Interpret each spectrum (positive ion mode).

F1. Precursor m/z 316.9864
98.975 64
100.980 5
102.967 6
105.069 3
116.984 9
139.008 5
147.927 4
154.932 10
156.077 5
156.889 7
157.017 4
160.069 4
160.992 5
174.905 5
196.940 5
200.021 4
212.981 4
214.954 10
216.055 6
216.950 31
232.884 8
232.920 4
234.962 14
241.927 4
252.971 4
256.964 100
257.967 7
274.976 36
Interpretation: Reads as inorganic or metal-containing ion. Retention time: 822 s.

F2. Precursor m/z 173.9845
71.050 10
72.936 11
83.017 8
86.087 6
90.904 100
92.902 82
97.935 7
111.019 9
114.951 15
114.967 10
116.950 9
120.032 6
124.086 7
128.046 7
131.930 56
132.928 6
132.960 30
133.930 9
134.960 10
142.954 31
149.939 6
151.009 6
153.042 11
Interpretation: Reads as inorganic or metal-containing ion. Retention time: 826 s.

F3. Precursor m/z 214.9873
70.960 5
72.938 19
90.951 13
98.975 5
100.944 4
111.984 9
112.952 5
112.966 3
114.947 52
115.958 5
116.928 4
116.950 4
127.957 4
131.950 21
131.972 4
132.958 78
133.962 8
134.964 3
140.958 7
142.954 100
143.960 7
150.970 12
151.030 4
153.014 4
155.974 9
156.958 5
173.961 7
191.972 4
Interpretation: Reads as inorganic or metal-containing ion. Retention time: 937 s.

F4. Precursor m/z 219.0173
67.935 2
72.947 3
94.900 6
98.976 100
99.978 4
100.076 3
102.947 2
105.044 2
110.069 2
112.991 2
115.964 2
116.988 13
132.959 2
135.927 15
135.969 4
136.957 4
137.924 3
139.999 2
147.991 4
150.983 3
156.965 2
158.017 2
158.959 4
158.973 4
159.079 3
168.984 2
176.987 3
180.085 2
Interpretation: Reads as inorganic or metal-containing ion. Retention time: 832 s.

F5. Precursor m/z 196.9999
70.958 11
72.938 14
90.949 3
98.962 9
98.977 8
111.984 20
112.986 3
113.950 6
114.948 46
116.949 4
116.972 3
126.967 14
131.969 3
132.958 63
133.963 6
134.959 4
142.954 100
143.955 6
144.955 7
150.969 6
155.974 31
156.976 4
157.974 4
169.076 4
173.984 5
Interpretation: Reads as inorganic or metal-containing ion. Retention time: 828 s.

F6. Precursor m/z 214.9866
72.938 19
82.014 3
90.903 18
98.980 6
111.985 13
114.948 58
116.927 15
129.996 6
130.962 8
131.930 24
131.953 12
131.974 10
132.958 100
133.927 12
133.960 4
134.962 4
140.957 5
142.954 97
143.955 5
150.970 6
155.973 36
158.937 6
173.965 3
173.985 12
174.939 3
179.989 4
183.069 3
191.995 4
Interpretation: Reads as inorganic or metal-containing ion. Retention time: 848 s.

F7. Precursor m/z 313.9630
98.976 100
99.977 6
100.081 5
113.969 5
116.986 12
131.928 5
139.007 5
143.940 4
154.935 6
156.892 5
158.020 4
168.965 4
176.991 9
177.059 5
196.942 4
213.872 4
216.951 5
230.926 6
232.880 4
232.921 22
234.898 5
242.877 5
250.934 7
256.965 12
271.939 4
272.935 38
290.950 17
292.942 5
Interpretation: Reads as inorganic or metal-containing ion. Retention time: 825 s.

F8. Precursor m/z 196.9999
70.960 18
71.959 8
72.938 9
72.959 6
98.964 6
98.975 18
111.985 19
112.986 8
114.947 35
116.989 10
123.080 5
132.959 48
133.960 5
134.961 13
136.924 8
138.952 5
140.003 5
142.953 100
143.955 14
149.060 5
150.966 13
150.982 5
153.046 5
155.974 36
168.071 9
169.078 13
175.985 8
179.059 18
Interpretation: Reads as inorganic or metal-containing ion. Retention time: 917 s.

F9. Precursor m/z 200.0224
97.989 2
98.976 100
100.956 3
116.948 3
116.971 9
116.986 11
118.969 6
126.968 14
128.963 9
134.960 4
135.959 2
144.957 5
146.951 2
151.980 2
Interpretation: Reads as inorganic or metal-containing ion. Retention time: 845 s.

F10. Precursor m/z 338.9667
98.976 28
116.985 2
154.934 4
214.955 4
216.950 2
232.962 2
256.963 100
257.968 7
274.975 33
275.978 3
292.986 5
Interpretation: Reads as inorganic or metal-containing ion. Retention time: 819 s.

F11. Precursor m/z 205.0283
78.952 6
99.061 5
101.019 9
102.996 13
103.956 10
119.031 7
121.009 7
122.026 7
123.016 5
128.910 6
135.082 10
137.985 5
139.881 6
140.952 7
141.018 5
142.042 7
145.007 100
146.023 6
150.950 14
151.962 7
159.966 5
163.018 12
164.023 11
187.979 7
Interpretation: Precursor loses C2H2O to 163.018, C2H4O2 to 145.007. Retention time: 883 s.

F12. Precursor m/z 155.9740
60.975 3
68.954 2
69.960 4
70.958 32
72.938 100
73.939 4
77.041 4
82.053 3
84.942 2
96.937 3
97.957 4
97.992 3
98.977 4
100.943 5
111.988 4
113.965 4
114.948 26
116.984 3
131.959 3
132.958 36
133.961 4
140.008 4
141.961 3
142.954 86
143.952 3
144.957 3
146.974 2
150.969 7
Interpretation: Reads as inorganic or metal-containing ion. Retention time: 835 s.

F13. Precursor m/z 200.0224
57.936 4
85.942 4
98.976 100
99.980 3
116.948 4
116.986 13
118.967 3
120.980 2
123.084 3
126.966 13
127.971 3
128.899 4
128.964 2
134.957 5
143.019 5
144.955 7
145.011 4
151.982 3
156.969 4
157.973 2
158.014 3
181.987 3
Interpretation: Reads as inorganic or metal-containing ion. Retention time: 934 s.

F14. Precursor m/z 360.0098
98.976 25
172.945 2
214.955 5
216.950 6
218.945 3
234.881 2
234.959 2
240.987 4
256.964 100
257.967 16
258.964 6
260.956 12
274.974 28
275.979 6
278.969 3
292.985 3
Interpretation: Reads as inorganic or metal-containing ion. Retention time: 818 s.

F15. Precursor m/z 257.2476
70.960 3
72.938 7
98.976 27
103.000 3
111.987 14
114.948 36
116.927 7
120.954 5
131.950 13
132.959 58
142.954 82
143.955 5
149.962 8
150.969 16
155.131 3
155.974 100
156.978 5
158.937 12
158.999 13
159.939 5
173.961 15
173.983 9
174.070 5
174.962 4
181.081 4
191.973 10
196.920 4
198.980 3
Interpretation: Reads as inorganic or metal-containing ion. Retention time: 926 s.

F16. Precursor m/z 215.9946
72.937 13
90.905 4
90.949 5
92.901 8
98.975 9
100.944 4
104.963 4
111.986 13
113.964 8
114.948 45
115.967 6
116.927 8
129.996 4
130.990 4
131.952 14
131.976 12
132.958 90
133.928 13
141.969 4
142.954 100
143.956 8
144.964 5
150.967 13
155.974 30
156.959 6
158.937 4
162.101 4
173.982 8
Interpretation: Reads as inorganic or metal-containing ion. Retention time: 842 s.

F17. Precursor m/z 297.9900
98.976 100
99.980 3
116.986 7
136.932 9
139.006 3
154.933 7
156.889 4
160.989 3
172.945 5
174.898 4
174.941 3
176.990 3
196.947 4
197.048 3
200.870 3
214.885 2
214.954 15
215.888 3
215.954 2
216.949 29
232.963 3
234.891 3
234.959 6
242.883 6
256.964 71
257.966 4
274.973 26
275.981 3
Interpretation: Reads as inorganic or metal-containing ion. Retention time: 817 s.

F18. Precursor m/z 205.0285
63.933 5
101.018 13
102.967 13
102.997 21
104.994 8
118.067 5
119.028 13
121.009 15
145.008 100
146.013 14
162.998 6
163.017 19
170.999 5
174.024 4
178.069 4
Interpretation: Precursor loses C2H2O to 163.017, C2H4O2 to 145.008, C3H2O3 to 119.028. Retention time: 940 s.

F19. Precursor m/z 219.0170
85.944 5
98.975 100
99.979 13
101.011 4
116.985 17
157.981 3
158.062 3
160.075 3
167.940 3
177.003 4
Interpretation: Reads as inorganic or metal-containing ion. Retention time: 944 s.

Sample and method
Instrument: impact
Study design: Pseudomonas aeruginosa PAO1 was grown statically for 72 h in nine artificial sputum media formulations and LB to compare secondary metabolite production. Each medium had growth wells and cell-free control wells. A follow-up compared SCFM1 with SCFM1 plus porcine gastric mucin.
Time: 72 h
Medium: Soothill artificial sputum medium
Run type: medium control
Setting: static 24-well plate, 37 C
Dataset: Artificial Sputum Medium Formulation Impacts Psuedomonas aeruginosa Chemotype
Tags: artificial sputum medium, ASM, Biofilm
Accession: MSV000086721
